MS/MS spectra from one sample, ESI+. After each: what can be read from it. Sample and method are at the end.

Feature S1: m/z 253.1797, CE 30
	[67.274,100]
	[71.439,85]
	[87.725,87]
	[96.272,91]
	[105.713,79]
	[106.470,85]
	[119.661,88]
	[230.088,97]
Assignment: The ion is C15H25O3+. A better scan would help confirm this. Much of the strong signal is not assigned to this ion. The spectrum may be mixed. tR 2.7 min.

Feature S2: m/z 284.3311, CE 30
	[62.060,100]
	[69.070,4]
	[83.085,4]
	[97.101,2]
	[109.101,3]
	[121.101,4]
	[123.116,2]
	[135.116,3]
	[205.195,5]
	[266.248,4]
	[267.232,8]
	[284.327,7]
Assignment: Ion formula probably C19H42N+. This spectrum alone may not be enough to confirm it. Much of the strong signal is not assigned to this ion. The spectrum may be mixed. tR 2.7 min.

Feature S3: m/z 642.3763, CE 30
	[95.313,4]
	[96.758,4]
	[102.343,4]
	[178.031,4]
	[184.073,100] <C5H15NO4P+>
	[300.468,4]
Assignment: Ion formula probably C33H57NO9P+. A better scan would help confirm this. tR 2.7 min.

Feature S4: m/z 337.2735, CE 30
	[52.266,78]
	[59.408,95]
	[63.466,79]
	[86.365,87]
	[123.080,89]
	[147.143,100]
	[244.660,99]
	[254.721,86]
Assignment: Ion formula probably C21H37O3+. A better scan would help confirm this. Much of the strong signal is not assigned to this ion. The spectrum may be mixed. tR 2.7 min.

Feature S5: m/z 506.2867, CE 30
	[55.034,4]
	[81.070,6] <C6H9+>
	[83.071,3]
	[88.112,7] <C5H14N+>
	[95.085,7] <C7H11+>
	[97.065,4]
	[109.101,5] <C8H13+>
	[123.117,5] <C9H15+>
	[135.080,5] <C9H11O+>
	[151.150,3]
	[211.124,3]
	[311.168,3]
	[365.268,100] <C22H37O4+>
	[366.271,7]
Assignment: Ion formula probably C24H45NO8P+. tR 2.7 min.

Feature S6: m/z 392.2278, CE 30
	[88.112,88] <C5H14N+>
	[97.065,100] <C6H9O+>
	[99.044,78] <C5H7O2+>
	[101.060,52] <C5H9O2+>
	[111.080,52] <C7H11O+>
	[113.060,89] <C6H9O2+>
	[115.076,70] <C6H11O2+>
	[123.080,45] <C8H11O+>
	[146.030,41]
	[347.091,44]
Assignment: Ion formula probably C18H34NO8+. A better scan would help confirm this. The spectrum may be mixed. tR 2.7 min.

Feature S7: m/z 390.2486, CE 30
	[52.484,49]
	[62.218,49]
	[123.117,100] <C9H15+>
	[126.253,51]
	[169.085,72] <C9H13O3+>
	[202.108,55] <C9H16NO4+>
Assignment: Ion formula probably C19H36NO7+. A better scan would help confirm this. The spectrum may be mixed. tR 2.7 min.

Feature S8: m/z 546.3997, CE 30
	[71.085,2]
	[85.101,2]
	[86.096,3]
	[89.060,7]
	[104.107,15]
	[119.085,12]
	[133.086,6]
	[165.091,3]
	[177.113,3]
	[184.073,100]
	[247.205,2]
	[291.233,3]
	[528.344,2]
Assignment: Low-mass fragments fit 133.086 C6H13O3+, 119.085 C9H11+, 104.107 C5H14NO+, 89.060 C4H9O2+. Formula: undetermined. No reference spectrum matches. The spectrum may be mixed. tR 2.7 min.

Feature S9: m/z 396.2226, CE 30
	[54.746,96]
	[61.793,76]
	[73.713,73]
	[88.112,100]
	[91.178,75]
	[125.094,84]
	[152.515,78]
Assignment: Ion formula probably C17H34NO9+. Another ion of the same compound would help confirm this. Much of the strong signal is not assigned to this ion. The spectrum may be mixed. tR 2.7 min.

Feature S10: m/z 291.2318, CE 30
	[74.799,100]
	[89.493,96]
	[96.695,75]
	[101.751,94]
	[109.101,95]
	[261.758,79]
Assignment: Ion formula probably C19H31O2+. Another ion of the same compound would help confirm this. Much of the strong signal is not assigned to this ion. The spectrum may be mixed. tR 2.7 min.

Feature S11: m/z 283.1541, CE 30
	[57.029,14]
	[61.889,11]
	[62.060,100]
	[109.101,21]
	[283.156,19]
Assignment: Ion formula probably C15H23O5+. A better scan would help confirm this. Much of the strong signal is not assigned to this ion. The spectrum may be mixed. tR 2.7 min.

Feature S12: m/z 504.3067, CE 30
	[59.060,9]
	[88.112,22] <C5H14N+>
	[95.085,9] <C7H11+>
	[107.085,12] <C8H11+>
	[141.091,10] <C8H13O2+>
	[212.213,10]
	[363.289,100] <C23H39O3+>
	[386.846,11]
	[445.470,10]
	[453.021,9]
Assignment: Likely the lipid LPE 20:3 (C25H46NO7P, [M+H]+). The spectrum may be mixed. tR 2.7 min.

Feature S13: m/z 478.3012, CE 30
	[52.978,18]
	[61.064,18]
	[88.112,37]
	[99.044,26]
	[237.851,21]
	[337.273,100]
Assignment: Candidate ion formulas, none certain: C23H44NO9+, score 0.52. If C23H44NO9+: main product ions: 337.273 C21H37O3+, 99.044 C5H7O2+. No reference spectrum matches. The spectrum may be mixed. tR 2.7 min.

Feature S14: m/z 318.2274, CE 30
	[95.085,34] <C7H11+>
	[97.065,96] <C6H9O+>
	[99.044,100] <C5H7O2+>
	[101.060,49] <C5H9O2+>
	[109.064,28] <C7H9O+>
	[113.060,66] <C6H9O2+>
	[115.075,51] <C6H11O2+>
	[123.080,38] <C8H11O+>
	[157.086,52] <C8H13O3+>
	[179.106,33]
	[205.057,29]
	[206.834,30]
Assignment: Ion formula probably C16H32NO5+. The spectrum may be mixed. tR 2.7 min.

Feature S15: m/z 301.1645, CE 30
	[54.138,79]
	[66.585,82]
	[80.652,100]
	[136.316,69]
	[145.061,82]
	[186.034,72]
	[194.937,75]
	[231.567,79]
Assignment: Ion formula probably C15H25O6+. Another ion of the same compound would help confirm this. Much of the strong signal is not assigned to this ion. tR 2.7 min.

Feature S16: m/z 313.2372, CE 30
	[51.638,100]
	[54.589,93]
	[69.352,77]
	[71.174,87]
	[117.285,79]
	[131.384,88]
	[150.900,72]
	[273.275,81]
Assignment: The ion is C18H33O4+. A better scan would help confirm this. Much of the strong signal is not assigned to this ion. The spectrum may be mixed. tR 2.7 min.

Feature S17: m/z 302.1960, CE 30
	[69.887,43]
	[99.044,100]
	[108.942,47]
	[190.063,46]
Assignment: Ion formula probably C15H28NO5+. tR 2.7 min.

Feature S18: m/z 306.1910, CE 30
	[113.060,100] <C6H9O2+>
	[154.578,33]
	[230.035,30]
Assignment: Ion formula probably C14H28NO6+. A better scan would help confirm this. The spectrum may be mixed. tR 2.7 min.

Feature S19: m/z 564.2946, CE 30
	[88.112,8]
	[119.085,100] <C9H11+>
	[129.054,7] <C6H9O3+>
	[133.065,17] <C9H9O+>
	[267.125,6]
	[279.123,10] <C15H19O5+>
	[512.692,5]
Assignment: Ion formula probably C33H42NO7+. tR 2.7 min.

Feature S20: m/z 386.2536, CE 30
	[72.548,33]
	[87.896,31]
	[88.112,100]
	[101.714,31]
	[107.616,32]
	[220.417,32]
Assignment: Ion formula probably C20H36NO6+. A better scan would help confirm this. Much of the strong signal is not assigned to this ion. The spectrum may be mixed. tR 2.7 min.

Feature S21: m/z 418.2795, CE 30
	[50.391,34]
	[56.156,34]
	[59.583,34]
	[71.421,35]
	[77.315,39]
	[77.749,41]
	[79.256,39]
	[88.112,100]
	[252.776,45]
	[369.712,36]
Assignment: Ion formula probably C21H40NO7+. A better scan would help confirm this. Much of the strong signal is not assigned to this ion. The spectrum may be mixed. tR 2.8 min.

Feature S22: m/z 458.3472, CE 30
	[54.031,44]
	[59.061,48]
	[71.086,48] <C5H11+>
	[88.112,66]
	[89.059,100]
	[152.068,49]
	[194.969,40]
	[209.116,52] <C12H17O3+>
	[315.182,56]
	[381.241,53]
Assignment: The ion is C25H48NO6+. Class: Benzene and substituted derivatives. A better scan would help confirm this. tR 2.8 min.

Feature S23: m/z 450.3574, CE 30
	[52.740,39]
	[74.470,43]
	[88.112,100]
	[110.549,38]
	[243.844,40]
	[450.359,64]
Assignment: The ion is C27H48NO4+. A better scan would help confirm this. The spectrum may be mixed. tR 2.8 min.

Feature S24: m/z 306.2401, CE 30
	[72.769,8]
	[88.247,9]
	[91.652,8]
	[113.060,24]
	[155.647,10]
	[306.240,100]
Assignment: The ion is C17H33NNaO2+. Another ion of the same compound would help confirm this. tR 2.8 min.

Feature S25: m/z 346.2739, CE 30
	[62.060,100] <C2H8NO+>
	[83.976,14]
	[89.984,13]
	[95.085,25] <C7H11+>
	[99.044,18] <C5H7O2+>
	[105.070,15] <C8H9+>
	[113.059,18] <C6H9O2+>
	[119.086,13] <C9H11+>
	[121.100,15] <C9H13+>
	[133.101,14] <C10H13+>
	[134.029,12]
	[149.133,13] <C11H17+>
	[170.940,12]
	[185.081,14]
	[346.275,34] <C22H36NO2+ (precursor)>
Assignment: Likely the lipid NAE 20:5 (C22H35NO2, [M+H]+). The spectrum may be mixed. tR 2.8 min.

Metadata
Source: Caenorhabditis elegans
Mass spectrometer: Thermo Orbitrap ID-X Tribrid
Genotype: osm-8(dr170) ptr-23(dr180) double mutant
Method: positive mode lipidomics, C18
Material: whole worms (day 1 adults)
Medium: NGM plates with OP50, 51 mM NaCl
Time: day 1 adult
Sample: sample source: C.Elegans tissue
Project: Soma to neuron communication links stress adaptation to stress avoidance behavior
